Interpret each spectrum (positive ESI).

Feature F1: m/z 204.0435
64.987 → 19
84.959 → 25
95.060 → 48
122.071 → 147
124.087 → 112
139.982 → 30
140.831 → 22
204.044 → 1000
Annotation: Ion C6H10N3O3S+, likely [M+H]+ of C6H9N3O3S; structure open. Observed at 141 s.
Peak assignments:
204.044 = C6H10N3O3S+ (precursor)
124.087 = C6H10N3+ (loss of SO3)
122.071 = C6H8N3+ (loss of H2O3S)
95.060 = C5H7N2+

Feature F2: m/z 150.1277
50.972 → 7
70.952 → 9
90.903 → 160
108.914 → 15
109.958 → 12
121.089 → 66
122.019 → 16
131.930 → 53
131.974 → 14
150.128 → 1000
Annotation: Composition C10H16N+; not identified further. Observed at 136 s.

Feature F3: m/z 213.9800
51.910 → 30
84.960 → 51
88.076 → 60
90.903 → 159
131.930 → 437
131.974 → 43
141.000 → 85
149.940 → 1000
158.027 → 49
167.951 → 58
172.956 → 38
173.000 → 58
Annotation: Likely inorganic or metal-containing ion. Observed at 152 s.

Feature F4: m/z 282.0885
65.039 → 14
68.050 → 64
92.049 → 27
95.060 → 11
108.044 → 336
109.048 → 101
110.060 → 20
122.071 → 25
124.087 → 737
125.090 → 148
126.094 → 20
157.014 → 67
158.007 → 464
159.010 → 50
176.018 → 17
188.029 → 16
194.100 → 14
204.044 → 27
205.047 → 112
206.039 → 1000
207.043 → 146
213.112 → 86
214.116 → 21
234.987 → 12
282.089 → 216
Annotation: No confident formula. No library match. Observed at 143 s.

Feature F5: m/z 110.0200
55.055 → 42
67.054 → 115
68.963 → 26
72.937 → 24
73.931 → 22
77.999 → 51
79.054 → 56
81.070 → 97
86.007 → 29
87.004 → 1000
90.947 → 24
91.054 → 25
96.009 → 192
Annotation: Reads as magnesium adduct ion (MgC2H4N3O+). A better scan would help confirm this. Observed at 140 s.

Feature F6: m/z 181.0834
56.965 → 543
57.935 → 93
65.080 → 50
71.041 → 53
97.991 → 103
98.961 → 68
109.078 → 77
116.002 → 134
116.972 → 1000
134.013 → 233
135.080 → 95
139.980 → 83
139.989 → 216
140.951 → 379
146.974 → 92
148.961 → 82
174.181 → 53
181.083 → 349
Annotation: Likely inorganic or metal-containing ion. A better scan would help confirm this. Observed at 154 s.

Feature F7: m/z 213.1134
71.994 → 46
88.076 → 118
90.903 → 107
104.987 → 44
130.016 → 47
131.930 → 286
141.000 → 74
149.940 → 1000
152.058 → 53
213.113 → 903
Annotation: Likely inorganic or metal-containing ion. Observed at 141 s.

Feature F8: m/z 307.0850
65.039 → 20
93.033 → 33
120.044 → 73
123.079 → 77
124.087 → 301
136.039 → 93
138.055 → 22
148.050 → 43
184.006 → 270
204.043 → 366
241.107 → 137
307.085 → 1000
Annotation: [M+H]+ of C13H14N4O3S, probably Cc1cc(C)nc(NS(=O)(=O)c2ccc(NC=O)cc2)n1. Observed at 141 s.
Peak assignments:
307.085 = C13H15N4O3S+ (precursor)
241.107 = C13H13N4O+ (loss of H2O2S)
204.043 = C6H10N3O3S+
184.006 = C7H6NO3S+ (*S(=O)(=O)c1ccc(NC=O)cc1)
148.050 = C7H6N3O+
138.055 = C7H8NO2+
136.039 = C7H6NO2+
124.087 = C6H10N3+ (*Nc1nc(C)cc(C)n1)
123.079 = C6H9N3+•
120.044 = C7H6NO+ (*c1ccc(NC=O)cc1)
93.033 = C6H5O+
65.039 = C5H5+
Candidates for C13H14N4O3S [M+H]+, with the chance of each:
Cc1cc(C)nc(NS(=O)(=O)c2ccc(NC=O)cc2)n1 0.73
none of these 0.27

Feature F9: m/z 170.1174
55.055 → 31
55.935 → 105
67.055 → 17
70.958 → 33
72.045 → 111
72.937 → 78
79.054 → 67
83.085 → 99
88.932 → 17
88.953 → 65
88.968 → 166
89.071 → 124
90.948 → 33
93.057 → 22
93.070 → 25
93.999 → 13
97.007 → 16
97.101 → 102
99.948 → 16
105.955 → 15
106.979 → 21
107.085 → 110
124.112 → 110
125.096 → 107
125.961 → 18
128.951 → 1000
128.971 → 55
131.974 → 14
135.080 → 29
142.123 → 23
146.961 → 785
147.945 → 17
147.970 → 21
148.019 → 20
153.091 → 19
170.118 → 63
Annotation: Composition C9H16NO2+; not identified further. Much of the strong signal is not assigned to this ion. Observed at 153 s.

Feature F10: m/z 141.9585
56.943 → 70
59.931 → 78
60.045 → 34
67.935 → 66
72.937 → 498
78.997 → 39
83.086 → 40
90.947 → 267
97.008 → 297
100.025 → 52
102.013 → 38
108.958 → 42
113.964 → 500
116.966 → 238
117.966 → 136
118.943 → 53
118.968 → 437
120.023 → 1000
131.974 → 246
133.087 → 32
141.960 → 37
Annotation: Likely inorganic or metal-containing ion. Observed at 135 s.

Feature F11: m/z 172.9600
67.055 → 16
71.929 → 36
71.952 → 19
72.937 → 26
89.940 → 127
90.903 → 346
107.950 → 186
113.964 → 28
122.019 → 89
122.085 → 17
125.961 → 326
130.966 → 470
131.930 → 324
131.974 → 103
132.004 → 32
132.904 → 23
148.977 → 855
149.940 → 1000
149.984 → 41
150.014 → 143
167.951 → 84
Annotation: Likely inorganic or metal-containing ion. Observed at 155 s.

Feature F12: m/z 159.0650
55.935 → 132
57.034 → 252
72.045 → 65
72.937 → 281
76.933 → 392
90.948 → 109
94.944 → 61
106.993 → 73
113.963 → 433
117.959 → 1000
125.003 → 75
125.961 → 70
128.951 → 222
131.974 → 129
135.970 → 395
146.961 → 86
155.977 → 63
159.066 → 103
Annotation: Likely inorganic or metal-containing ion. A better scan would help confirm this. Observed at 142 s.

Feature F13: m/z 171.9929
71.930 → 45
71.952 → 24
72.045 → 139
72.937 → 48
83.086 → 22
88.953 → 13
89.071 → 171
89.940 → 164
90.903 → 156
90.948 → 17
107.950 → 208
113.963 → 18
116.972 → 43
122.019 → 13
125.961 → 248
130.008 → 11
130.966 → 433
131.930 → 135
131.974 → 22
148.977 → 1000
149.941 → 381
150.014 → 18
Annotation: Likely inorganic or metal-containing ion. Observed at 131 s.

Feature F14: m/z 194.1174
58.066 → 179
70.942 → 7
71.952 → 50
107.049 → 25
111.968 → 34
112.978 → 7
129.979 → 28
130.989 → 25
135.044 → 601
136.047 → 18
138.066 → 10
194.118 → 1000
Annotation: [M]+ of C11H16NO2; a weak lead is (4-carboxyphenyl)methyl-trimethylazanium, C[N+](C)(C)Cc1ccc(C(=O)O)cc1 or something close to it. Observed at 129 s.
Peak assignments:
194.118 = C11H16NO2+ (precursor)
135.044 = C8H7O2+ (loss of C3H9N)
107.049 = C7H7O+ (loss of C4H9NO)
58.066 = C3H8N+
Candidates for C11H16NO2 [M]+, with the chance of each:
(4-carboxyphenyl)methyl-trimethylazanium, C[N+](C)(C)Cc1ccc(C(=O)O)cc1 0.41
(3-carboxyphenyl)methyl-trimethylazanium, C[N+](C)(C)Cc1cccc(C(=O)O)c1 0.06
none of these 0.53

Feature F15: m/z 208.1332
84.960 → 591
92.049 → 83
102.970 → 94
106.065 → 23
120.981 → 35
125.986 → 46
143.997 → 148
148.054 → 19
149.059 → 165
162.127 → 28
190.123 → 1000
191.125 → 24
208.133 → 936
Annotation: Composition C12H18NO2+; not identified further. A better scan would help confirm this. Observed at 130 s.
Peak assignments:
208.133 = C12H18NO2+ (precursor)
190.123 = C12H16NO+ (loss of H2O)
149.059 = C9H9O2+ (loss of C3H9N)
92.049 = C6H6N+

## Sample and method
MS platform: Q Exactive
Method: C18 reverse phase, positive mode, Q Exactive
Run type: blank
Dataset: ONR Primary - Rat - plasma
Keywords: GNPS, ONR, sleep, metabolomics
